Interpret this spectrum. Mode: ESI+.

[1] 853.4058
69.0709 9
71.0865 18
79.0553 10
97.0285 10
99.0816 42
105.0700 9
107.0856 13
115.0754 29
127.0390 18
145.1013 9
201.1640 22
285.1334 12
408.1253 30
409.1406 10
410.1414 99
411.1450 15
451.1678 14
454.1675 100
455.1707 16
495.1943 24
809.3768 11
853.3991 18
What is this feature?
Fragments with one fitting formula: 145.1013 C11H13+, 127.0390 C6H7O3+, 115.0754 C6H11O2+, 107.0856 C8H11+, 105.0700 C8H9+, 97.0285 C5H5O2+. No formula scored well. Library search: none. Elutes at 7.3 min.

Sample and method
Instrument: Q Exactive
Run type: pooled QC
Method: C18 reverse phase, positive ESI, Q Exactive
Title: Chemical and Genetic Fungal Diversity
Keywords: LCMS, ALTERNARIA
MassIVE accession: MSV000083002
